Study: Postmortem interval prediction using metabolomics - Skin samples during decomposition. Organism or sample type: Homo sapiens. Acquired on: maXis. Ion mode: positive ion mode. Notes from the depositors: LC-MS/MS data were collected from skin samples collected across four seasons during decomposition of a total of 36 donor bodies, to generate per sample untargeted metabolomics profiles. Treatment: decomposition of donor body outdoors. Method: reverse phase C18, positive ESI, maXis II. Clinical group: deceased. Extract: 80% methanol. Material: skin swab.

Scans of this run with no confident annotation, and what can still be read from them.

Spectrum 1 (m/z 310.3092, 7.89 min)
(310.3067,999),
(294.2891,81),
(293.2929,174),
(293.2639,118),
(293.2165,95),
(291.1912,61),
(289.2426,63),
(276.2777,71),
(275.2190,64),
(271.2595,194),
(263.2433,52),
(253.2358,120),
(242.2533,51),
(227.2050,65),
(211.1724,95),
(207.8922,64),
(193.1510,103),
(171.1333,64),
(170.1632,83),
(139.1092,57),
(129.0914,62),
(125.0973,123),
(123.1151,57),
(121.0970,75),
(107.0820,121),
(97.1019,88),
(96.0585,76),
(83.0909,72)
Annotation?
By mass alone: 97.1019 C7H13+.

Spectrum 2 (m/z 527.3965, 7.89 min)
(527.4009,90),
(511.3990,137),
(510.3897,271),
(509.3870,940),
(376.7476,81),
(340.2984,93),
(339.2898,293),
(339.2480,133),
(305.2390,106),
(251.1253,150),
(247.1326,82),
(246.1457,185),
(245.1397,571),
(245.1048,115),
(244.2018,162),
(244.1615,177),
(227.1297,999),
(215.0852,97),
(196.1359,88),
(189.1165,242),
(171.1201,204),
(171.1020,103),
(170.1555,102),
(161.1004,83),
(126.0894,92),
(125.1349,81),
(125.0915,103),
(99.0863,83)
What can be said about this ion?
Best ion formula, uncertain: C30H55O7+.
Assigned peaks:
m/z 527.4009 precursor
m/z 509.3870 C30H53O6+ loss of H2O
m/z 339.2898 C21H39O3+ loss of C9H16O4
m/z 251.1253 C14H19O4+
m/z 247.1326 C15H19O3+
m/z 245.1397 C12H21O5+
m/z 245.1048 C11H17O6+
m/z 227.1297 C12H19O4+
m/z 171.1020 C9H15O3+

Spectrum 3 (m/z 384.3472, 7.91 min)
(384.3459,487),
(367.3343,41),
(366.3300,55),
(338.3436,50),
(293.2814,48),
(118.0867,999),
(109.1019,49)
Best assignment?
[M+H]+ of C23H45NO3; probably N-Stearoyl valine, CCCCCCCCCCCCCCCCCC(=O)NC(C(=O)O)C(C)C or a near isomer. Confidence 0.72.
Possible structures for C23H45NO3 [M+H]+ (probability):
N-Stearoyl valine, CCCCCCCCCCCCCCCCCC(=O)NC(C(=O)O)C(C)C (18%)
not listed (82%)
Assigned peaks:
m/z 384.3459 precursor
m/z 338.3436 C22H44NO+ loss of CH2O2
m/z 293.2814 C20H37O+ loss of C3H9NO2
m/z 118.0867 C5H12NO2+
m/z 109.1019 C8H13+

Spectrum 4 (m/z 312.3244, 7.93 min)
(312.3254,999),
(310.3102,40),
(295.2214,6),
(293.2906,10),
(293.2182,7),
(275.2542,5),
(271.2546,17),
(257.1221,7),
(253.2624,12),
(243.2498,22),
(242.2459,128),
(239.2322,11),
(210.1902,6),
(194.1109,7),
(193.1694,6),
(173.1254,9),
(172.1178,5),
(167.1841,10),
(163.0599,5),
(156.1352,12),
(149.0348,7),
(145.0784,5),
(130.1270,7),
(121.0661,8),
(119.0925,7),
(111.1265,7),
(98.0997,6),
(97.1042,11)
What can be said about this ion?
[M+H]+ of C20H41NO; a weak lead is amylamine-C15:0, CCCCCCCCCCCCCCC(=O)NCCCCC or something close to it. Confidence 0.58.
Possible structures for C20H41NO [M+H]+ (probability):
amylamine-C15:0, CCCCCCCCCCCCCCC(=O)NCCCCC (31%)
not listed (69%)
Assigned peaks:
m/z 312.3254 precursor
m/z 242.2459 C15H32NO+ loss of C5H10

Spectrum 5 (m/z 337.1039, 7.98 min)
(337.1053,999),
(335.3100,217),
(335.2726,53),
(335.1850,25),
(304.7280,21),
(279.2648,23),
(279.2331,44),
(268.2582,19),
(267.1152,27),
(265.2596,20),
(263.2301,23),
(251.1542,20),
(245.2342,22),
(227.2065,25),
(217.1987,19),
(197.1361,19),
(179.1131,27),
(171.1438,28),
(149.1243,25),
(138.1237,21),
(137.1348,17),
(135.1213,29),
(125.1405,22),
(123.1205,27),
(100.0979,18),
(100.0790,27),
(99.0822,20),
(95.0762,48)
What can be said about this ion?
Ion formula C18H18NaO5+; adduct and structure open. Another ion of the same compound would help confirm this.

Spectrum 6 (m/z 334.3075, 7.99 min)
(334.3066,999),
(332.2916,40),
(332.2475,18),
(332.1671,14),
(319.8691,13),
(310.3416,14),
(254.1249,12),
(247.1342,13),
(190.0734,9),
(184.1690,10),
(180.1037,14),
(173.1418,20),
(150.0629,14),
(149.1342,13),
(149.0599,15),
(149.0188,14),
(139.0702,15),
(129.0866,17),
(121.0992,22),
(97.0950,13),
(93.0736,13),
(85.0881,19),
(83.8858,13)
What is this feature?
Ion formula C20H41NNaO+; adduct and structure open. Another ion of the same compound would help confirm this.

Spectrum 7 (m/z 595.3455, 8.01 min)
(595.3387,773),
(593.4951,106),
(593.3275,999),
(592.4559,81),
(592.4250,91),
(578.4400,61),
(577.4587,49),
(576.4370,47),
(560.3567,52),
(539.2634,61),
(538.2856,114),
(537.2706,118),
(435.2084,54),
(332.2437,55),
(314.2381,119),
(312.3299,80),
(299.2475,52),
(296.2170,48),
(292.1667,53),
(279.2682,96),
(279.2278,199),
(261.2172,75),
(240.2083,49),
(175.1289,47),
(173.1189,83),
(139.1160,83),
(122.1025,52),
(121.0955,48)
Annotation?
Best ion formula, uncertain: C30H52NaO10+. Another ion of the same compound would help confirm this.

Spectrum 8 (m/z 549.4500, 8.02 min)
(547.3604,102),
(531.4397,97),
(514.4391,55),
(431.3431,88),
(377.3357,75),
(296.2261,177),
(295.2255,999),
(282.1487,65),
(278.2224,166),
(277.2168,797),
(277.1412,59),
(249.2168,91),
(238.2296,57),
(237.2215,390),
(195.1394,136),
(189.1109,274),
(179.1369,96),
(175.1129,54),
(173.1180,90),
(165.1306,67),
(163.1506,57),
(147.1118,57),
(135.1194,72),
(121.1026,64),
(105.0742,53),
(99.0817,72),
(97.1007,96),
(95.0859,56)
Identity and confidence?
By mass alone: 121.1026 C9H13+, 97.1007 C7H13+, 95.0859 C7H11+. Candidate ion formulas, none certain: C29H61N2O7+ (score 0.23, explains 85%).

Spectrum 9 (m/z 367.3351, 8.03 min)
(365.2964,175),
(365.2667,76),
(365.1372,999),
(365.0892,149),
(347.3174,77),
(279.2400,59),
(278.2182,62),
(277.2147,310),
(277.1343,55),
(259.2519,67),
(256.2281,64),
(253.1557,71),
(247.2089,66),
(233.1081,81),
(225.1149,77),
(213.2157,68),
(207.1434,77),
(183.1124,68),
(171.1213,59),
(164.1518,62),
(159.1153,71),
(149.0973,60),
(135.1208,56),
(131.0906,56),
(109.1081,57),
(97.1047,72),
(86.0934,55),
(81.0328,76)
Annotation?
Best ion formula, uncertain: C27H43+. A better scan would help confirm this. Some main peaks are unassigned, so the spectrum may be mixed.

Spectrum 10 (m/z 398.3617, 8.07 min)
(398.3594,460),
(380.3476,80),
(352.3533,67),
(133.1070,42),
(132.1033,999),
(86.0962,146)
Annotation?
Best ion formula, uncertain: C24H48NO3+. A better scan would help confirm this. Confidence 0.79.
Assigned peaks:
m/z 398.3594 precursor
m/z 132.1033 C6H14NO2+
m/z 86.0962 C5H12N+

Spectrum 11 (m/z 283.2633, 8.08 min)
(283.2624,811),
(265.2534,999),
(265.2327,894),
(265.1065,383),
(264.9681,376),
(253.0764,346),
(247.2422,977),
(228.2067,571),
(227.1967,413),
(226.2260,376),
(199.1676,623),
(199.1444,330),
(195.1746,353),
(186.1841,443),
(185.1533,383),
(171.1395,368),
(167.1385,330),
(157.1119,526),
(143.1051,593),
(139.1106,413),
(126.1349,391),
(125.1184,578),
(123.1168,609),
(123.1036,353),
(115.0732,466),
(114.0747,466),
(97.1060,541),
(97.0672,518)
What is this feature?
Best ion formula, uncertain: C18H35O2+.

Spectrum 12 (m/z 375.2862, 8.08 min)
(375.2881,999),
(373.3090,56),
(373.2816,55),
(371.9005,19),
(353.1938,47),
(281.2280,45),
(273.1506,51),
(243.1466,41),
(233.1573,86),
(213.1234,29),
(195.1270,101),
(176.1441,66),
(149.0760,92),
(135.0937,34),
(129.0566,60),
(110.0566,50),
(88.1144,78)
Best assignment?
Best ion formula, uncertain: C22H40NaO3+. Another ion of the same compound would help confirm this.

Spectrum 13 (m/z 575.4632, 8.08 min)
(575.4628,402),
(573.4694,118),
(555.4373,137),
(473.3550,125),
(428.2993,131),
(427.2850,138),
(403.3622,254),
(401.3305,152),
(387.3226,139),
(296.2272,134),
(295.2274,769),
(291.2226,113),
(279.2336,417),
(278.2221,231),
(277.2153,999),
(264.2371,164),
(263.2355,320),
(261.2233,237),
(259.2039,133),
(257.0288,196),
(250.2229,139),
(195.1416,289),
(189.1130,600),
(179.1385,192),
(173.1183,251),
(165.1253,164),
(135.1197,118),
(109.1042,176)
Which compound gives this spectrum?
Best ion formula, uncertain: C36H63O5+. A better scan would help confirm this. Confidence 0.89.
Assigned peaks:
m/z 575.4628 precursor
m/z 401.3305 C23H45O5+ loss of C13H18
m/z 387.3226 C26H43O2+ loss of C10H20O3
m/z 295.2274 C18H31O3+
m/z 279.2336 C18H31O2+
m/z 277.2153 C18H29O2+
m/z 263.2355 C18H31O+
m/z 261.2233 C18H29O+
m/z 259.2039 C18H27O+
m/z 189.1130 C9H17O4+
m/z 173.1183 C9H17O3+

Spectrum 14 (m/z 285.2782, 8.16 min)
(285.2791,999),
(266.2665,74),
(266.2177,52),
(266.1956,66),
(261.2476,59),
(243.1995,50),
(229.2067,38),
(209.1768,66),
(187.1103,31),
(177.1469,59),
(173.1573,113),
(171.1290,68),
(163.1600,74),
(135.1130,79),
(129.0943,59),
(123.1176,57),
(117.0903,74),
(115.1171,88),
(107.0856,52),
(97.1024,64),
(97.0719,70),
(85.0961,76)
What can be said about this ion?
Best ion formula, uncertain: C18H37O2+. A better scan would help confirm this.

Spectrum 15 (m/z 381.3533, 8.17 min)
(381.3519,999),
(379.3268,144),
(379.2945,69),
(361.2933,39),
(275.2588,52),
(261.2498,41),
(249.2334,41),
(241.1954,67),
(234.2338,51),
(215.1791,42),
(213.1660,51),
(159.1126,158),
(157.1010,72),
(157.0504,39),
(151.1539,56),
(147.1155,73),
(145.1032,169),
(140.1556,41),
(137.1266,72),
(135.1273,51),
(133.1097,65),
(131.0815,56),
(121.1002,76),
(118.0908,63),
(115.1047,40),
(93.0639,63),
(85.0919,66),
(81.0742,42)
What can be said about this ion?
Best ion formula, uncertain: C28H45+. A better scan would help confirm this.
